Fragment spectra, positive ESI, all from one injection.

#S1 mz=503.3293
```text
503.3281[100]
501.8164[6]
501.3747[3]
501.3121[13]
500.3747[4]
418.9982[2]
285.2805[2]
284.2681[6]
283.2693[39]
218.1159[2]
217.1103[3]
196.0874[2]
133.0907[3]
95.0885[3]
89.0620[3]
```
Ion formula probably C30H48O4P+. This spectrum alone may not be enough to confirm it. Retention time: 8.2 min.

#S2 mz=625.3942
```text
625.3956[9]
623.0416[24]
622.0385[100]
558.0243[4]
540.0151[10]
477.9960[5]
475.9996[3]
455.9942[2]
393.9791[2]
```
Ion formula probably C34H57O10+. This spectrum alone may not be enough to confirm it. Some main peaks are unassigned, so the spectrum may be mixed. Retention time: 8.7 min.

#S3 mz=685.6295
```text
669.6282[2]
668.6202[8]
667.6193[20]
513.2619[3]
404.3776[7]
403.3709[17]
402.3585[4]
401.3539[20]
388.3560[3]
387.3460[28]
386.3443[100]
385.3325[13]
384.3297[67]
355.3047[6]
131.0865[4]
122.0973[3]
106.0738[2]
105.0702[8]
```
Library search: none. No formula scored well. Neutral losses: H2O to 667.6193. By mass alone: 105.0702 C8H9+. Retention time: 10.6 min.

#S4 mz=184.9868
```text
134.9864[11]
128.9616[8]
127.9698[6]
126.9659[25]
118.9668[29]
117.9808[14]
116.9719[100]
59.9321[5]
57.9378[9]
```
Likely inorganic or metal-containing ion. Retention time: 11.3 min.

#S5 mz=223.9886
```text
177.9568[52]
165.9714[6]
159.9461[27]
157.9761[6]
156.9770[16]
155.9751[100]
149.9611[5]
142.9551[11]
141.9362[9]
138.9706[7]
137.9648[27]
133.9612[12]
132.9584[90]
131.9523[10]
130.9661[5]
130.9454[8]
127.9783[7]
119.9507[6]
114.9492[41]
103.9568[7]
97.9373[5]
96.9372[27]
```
Likely inorganic or metal-containing ion. Retention time: 12.1 min.

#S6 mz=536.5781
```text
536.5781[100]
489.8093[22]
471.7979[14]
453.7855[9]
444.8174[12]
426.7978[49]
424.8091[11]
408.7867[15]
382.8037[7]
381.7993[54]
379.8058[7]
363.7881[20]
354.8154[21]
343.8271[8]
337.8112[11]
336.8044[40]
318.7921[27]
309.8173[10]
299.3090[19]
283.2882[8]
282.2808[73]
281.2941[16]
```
Likely inorganic or metal-containing ion. Retention time: 12.0 min.

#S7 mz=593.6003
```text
593.6033[6] C38H77N2O2+ precursor
590.4055[2]
338.3456[2]
328.3441[8]
327.3381[31] C20H43N2O+
312.3157[3]
311.3144[24]
310.3117[100] C20H40NO+
309.3277[17] C20H41N2+
115.9638[2]
```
Likely CCCCCCCCCCCCCCCCCC(=O)NCCNC(=O)CCCCCCCCCCCCCCCCC or a close isomer (C38H76N2O2, [M+H]+). Retention time: 11.5 min.
Candidates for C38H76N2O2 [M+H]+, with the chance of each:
CCCCCCCCCCCCCCCCCC(=O)NCCNC(=O)CCCCCCCCCCCCCCCCC, p=75%
something else, p=25%

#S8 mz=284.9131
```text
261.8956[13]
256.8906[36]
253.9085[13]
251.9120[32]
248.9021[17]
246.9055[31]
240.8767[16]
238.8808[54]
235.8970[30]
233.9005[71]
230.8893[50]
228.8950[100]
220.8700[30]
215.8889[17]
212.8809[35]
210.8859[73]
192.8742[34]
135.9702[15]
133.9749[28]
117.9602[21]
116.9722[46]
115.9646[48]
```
Likely inorganic or metal-containing ion. Retention time: 11.2 min.

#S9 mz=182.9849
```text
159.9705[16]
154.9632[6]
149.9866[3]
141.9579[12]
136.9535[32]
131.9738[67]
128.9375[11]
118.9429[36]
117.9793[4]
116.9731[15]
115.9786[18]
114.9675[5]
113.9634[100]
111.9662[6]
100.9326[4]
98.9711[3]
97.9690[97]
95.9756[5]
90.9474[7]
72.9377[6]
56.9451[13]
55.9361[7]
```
Likely inorganic or metal-containing ion. Retention time: 12.4 min.

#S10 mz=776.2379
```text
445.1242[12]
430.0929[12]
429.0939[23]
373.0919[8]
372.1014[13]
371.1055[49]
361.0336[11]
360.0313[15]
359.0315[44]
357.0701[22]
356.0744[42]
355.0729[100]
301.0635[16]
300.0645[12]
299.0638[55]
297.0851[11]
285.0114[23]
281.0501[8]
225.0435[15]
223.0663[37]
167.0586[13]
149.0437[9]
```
Likely siloxane background ion. Retention time: 10.0 min.

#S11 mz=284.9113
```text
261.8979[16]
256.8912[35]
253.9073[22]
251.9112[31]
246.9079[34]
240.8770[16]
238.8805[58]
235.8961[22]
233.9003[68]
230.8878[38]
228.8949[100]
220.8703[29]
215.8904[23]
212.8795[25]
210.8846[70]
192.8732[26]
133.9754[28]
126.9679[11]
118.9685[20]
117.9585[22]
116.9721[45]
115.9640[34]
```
Likely inorganic or metal-containing ion. Retention time: 11.8 min.

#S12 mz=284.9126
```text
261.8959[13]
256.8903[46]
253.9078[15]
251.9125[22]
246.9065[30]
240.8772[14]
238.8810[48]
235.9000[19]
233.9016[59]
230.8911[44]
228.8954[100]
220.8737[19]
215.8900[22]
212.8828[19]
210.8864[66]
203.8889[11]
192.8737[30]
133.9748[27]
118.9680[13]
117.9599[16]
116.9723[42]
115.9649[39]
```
Likely inorganic or metal-containing ion. Retention time: 10.7 min.

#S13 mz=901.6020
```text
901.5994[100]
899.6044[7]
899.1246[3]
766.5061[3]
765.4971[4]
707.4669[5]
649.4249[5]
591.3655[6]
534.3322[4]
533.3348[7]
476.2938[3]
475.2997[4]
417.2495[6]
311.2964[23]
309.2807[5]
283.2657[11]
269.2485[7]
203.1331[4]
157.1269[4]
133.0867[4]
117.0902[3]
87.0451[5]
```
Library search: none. No formula scored well. Retention time: 10.6 min.

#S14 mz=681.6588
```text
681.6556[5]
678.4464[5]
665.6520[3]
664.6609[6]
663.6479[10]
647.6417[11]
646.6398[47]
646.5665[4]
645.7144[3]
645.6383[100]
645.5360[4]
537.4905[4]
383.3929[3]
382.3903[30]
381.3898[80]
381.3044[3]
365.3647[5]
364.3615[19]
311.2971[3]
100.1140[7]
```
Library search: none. No formula scored well. Neutral losses: H2O to 663.6479, 2 H2O to 645.6383. Retention time: 9.1 min.

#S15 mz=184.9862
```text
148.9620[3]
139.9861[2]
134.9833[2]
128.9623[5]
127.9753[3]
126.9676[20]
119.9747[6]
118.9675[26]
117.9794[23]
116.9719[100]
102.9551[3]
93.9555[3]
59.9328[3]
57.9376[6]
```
Likely inorganic or metal-containing ion. Retention time: 12.2 min.

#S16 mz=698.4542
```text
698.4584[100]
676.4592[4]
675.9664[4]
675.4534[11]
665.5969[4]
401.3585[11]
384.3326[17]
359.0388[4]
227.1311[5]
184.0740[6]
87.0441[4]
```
Likely siloxane background ion. A better scan would help confirm this. Retention time: 9.5 min.

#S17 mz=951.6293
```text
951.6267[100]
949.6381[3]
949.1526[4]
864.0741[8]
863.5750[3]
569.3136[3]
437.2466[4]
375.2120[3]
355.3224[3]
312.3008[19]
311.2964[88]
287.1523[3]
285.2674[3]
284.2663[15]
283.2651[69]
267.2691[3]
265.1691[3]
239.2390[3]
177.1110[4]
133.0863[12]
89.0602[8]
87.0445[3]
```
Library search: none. No formula scored well. By mass alone: 89.0602 C4H9O2+. Retention time: 11.5 min.

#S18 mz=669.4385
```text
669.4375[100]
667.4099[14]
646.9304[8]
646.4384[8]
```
Ion formula probably C40H61O8+. A better scan would help confirm this. Retention time: 9.3 min.

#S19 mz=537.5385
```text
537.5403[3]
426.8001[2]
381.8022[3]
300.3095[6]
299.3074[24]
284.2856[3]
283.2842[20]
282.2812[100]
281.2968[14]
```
Ion formula probably C34H69N2O2+. A better scan would help confirm this. Retention time: 11.3 min.

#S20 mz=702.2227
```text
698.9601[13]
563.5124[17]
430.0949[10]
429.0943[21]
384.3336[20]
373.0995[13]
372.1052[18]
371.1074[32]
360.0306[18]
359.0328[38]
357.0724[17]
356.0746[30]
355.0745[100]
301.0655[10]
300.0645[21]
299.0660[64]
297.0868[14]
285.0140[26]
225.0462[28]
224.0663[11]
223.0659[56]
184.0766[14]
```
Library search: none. Tentative formulas, best first: C34H40NO13S+ (score 0.12, explains 88%). Retention time: 9.5 min.

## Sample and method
Organism: Leptospira
Mass spectrometer: maXis
Medium: medium with vitamin B12
Strain: Paris
Method: C18 LC-MS/MS positive mode, maXis
Project: Leptospira-media-test
Keywords: Leptospira media
